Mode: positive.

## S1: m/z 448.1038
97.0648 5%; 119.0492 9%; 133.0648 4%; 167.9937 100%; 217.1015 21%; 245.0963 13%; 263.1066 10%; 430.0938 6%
Candidate ion formulas, none certain: C24H18NO8+, score 0.72; C19H23NNaO8S+, score 0.18. Assuming C24H18NO8+: peaks explained: 430.0938 C24H16NO7+, 263.1066 C18H15O2+, 245.0963 C18H13O+, 217.1015 C17H13+, 133.0648 C9H9O+, 119.0492 C8H7O+, 97.0648 C6H9O+. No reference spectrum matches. Observed at 300 s.

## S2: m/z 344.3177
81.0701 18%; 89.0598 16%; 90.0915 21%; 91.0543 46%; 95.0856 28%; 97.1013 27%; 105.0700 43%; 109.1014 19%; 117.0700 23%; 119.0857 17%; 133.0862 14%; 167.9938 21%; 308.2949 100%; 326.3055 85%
Ion formula probably C20H42NO3+. This scan alone may not settle the call. Observed at 299 s.
Peak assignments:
  81.0701: C6H9+
  90.0915: C4H12NO+
  91.0543: C7H7+
  95.0856: C7H11+
  97.1013: C7H13+
  105.0700: C8H9+
  109.1014: C8H13+
  117.0700: C9H9+
  119.0857: C9H11+
  308.2949: C20H38NO+ (2 H2O lost)
  326.3055: C20H40NO2+ (H2O lost)

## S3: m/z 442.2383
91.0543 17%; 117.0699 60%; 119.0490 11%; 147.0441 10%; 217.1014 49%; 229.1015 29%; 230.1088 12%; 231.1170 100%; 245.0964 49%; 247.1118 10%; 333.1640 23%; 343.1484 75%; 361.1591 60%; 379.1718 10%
Candidate ion formulas, none certain: C29H32NO3+, score 0.73. If right, neutral C29H31NO3, [M+H]+. Assuming C29H32NO3+: fragments: 361.1591 C27H21O+, 343.1484 C27H19+, 333.1640 C26H21+, 247.1118 C18H15O+, 245.0964 C18H13O+, 231.1170 C18H15+, 229.1015 C18H13+, 217.1014 C17H13+, 147.0441 C9H7O2+, 119.0490 C8H7O+, 117.0699 C9H9+, 91.0543 C7H7+. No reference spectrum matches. Observed at 300 s.

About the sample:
Organism or sample type: Marinobacter
Mass spectrometer: Q Exactive
Preparation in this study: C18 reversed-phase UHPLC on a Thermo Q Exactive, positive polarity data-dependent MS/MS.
This injection: treatment: iron 3 mM
Data set: Bacterial inhibitory zone exp 20190118
